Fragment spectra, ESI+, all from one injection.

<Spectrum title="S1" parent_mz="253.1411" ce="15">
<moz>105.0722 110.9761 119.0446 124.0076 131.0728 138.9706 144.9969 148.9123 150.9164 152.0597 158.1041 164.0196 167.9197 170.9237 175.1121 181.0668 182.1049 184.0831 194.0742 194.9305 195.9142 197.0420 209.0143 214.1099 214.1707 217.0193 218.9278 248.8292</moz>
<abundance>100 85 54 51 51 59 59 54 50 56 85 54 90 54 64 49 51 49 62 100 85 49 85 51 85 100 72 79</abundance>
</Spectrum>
Tentative composition C14H21O4+. A better scan would help confirm this. Much of the strong signal is not assigned to this ion. It comes off at 4.4 min.

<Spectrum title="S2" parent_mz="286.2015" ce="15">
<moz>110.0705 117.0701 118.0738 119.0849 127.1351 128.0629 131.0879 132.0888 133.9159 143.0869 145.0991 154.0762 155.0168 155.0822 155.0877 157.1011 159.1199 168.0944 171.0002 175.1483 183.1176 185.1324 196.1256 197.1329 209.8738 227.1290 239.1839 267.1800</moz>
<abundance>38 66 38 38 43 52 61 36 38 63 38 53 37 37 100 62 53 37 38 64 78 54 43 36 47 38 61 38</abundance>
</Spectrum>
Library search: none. No confident formula. Neutral losses: C3H9N to 227.1290. It comes off at 4.2 min.

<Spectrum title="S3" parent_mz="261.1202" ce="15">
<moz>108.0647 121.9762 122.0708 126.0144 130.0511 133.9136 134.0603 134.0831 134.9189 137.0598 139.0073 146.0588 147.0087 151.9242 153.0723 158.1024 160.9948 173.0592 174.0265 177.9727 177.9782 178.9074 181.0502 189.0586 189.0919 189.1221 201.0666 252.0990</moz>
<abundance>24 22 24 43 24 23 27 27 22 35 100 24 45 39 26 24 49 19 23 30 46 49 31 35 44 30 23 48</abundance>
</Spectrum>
Tentative composition C12H18N2NaO3+. This ion alone may not settle the call. Much of the strong signal is not assigned to this ion. It comes off at 4.2 min.

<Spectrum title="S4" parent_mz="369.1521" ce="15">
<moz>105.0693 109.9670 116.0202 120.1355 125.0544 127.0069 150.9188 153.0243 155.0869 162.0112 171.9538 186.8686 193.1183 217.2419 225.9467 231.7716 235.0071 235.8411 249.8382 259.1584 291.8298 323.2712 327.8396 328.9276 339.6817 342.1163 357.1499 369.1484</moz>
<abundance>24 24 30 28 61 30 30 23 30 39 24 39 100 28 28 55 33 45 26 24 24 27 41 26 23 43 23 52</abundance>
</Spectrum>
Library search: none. No confident formula. Neutral losses: C6H8O6 to 193.1183. It comes off at 4.4 min.

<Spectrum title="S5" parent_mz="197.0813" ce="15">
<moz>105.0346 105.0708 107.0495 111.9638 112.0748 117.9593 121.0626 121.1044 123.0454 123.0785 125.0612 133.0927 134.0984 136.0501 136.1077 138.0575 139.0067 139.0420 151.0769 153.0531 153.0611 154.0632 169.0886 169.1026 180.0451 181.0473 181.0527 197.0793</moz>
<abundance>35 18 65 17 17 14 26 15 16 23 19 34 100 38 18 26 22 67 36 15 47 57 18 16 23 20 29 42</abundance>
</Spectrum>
Tentative composition C10H13O4+. Much of the strong signal is not assigned to this ion. It comes off at 4.1 min.

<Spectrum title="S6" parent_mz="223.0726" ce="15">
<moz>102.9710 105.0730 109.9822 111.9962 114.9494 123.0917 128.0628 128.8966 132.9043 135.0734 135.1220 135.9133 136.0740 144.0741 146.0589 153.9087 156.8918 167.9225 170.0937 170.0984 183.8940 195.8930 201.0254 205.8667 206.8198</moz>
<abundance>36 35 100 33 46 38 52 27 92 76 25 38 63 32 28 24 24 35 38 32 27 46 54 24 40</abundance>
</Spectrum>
Reads as multiply charged ion. This ion alone may not settle the call. Estimated probability 0.90. It comes off at 4.4 min.

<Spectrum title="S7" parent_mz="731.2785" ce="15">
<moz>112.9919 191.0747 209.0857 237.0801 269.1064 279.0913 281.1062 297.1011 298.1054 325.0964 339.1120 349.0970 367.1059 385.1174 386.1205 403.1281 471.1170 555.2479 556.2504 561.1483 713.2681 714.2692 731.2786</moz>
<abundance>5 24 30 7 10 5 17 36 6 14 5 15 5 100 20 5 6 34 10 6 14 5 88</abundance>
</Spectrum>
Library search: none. No confident formula. Neutral losses: H2O to 713.2681, C6H8O6 to 555.2479. It comes off at 4.3 min.

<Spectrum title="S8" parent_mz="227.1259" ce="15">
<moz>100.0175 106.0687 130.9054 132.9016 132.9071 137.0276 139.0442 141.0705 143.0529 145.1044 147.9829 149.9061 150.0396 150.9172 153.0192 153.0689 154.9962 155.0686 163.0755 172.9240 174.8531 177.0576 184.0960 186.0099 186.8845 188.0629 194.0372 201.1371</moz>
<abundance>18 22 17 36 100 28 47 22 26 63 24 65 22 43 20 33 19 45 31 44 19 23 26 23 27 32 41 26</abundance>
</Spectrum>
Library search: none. No confident formula. It comes off at 4.6 min.

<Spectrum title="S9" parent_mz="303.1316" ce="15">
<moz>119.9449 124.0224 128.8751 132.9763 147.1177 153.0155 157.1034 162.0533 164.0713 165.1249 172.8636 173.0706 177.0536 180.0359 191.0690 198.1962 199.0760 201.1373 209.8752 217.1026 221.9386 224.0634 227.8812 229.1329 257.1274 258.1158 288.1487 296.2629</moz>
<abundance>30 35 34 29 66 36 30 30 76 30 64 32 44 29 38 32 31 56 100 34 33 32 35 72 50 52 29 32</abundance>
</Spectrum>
Tentative composition C14H20N2NaO4+. This ion alone may not settle the call. Much of the strong signal is not assigned to this ion. It comes off at 4.6 min.

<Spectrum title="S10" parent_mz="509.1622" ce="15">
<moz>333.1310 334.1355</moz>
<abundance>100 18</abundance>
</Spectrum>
Tentative composition C22H30NaO12+. Estimated probability 0.85. It comes off at 4.1 min.
Peaks:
  333.1310 = C16H22NaO6+

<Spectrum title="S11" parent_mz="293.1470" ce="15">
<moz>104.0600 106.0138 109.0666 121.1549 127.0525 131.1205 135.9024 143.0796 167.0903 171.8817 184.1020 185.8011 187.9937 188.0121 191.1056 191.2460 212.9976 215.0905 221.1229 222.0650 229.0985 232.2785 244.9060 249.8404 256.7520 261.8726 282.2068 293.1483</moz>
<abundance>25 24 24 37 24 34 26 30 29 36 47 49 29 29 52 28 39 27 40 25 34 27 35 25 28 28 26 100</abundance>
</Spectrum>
Tentative composition C13H22N2NaO4+. A better scan would help confirm this. Much of the strong signal is not assigned to this ion. It comes off at 4.2 min.

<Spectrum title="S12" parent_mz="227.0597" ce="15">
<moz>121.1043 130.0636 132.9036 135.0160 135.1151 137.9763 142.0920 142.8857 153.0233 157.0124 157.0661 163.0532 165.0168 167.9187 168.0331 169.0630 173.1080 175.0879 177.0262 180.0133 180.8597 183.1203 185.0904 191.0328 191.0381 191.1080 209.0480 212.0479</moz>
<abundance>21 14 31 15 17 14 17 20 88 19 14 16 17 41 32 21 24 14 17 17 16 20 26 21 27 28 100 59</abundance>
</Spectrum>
Likely OCC(O)CSc1ncnc2[nH]cnc12 (C8H10N4O2S, [M+H]+). Much of the strong signal is not assigned to this ion. It comes off at 4.1 min.

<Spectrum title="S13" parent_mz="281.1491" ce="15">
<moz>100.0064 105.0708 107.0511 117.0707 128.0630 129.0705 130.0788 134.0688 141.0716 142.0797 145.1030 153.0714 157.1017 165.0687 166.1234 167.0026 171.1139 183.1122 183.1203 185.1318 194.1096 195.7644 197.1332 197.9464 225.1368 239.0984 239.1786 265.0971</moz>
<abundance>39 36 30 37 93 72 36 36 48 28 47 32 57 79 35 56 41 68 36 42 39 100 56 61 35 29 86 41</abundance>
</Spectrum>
Tentative composition C14H21N2O4+. A better scan would help confirm this. Much of the strong signal is not assigned to this ion. It comes off at 4.6 min.

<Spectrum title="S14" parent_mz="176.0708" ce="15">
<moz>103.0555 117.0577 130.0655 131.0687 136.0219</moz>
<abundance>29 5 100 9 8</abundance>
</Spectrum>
Tentatively Indole-3-acetic acid, O=C(O)Cc1c[nH]c2ccccc12 (C10H9NO2, [M+H]+). Estimated probability 0.55. It comes off at 4.4 min.
Peaks:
  103.0555 = C8H7+ (loss of C2H3NO2)
  130.0655 = C9H8N+ (loss of CH2O2)
Candidates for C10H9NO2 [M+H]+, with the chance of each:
  Indole-3-acetic acid, O=C(O)Cc1c[nH]c2ccccc12: 55%
  not listed: 45%

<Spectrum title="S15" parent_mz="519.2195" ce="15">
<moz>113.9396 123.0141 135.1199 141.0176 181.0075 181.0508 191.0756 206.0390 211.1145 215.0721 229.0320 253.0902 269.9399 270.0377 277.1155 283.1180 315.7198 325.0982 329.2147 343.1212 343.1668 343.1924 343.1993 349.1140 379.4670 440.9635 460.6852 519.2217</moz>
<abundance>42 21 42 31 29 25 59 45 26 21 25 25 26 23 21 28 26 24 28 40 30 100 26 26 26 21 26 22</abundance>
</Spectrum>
The ion is C25H36NaO10+. A better scan would help confirm this. It comes off at 4.3 min.

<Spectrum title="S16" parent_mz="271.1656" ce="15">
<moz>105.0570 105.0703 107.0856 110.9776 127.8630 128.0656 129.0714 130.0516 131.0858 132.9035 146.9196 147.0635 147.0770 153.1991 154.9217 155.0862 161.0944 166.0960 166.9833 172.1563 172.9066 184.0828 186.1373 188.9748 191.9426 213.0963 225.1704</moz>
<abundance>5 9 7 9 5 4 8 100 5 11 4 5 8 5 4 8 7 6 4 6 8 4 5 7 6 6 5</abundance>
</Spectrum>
Ion C13H23N2O4+, likely [M+H]+ of C13H22N2O4; structure open. Class: Carboxylic acids and derivatives. A better scan would help confirm this. Estimated probability 0.88. It comes off at 4.2 min.
Peaks:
  105.0703 = C8H9+
  107.0856 = C8H11+
  129.0714 = C10H9+
  131.0858 = C10H11+
  147.0770 = C5H11N2O3+
  155.0862 = C12H11+

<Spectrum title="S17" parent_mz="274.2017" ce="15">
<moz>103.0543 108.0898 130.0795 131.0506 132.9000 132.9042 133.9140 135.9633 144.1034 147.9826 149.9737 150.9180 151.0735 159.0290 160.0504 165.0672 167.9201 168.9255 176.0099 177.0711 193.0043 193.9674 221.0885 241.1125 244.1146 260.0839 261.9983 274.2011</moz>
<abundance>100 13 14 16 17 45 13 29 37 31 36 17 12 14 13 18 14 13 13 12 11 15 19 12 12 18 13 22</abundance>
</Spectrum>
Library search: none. No confident formula. Fragments with one fitting formula: 144.1034 C7H14NO2+. It comes off at 4.1 min.

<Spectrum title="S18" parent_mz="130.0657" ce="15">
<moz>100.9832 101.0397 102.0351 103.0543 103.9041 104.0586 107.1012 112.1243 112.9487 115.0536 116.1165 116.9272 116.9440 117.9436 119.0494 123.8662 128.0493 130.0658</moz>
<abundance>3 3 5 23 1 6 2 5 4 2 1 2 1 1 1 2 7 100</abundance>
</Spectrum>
Ion C9H8N+, likely [M+H]+ of C9H7N; structure open. Estimated probability 0.81. It comes off at 4.3 min.
Peaks:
  101.0397 = C8H5+ (loss of CH3N)
  102.0351 = C7H4N+ (loss of C2H4)
  103.0543 = C8H7+ (loss of HCN)
  130.0658 = C9H8N+ precursor
Candidates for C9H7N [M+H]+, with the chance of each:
  Isoquinoline, c1ccc2cnccc2c1: 11%
  not listed: 89%

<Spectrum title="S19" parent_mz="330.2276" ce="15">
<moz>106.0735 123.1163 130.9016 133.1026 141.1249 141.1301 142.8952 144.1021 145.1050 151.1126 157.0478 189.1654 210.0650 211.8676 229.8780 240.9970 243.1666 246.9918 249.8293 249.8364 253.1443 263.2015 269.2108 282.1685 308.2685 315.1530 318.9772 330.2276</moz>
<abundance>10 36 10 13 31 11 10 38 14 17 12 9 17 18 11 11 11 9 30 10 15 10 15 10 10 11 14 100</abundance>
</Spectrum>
Tentative composition C17H32NO5+. It comes off at 4.7 min.

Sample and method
MS platform: Waters SYNAPT G2-S
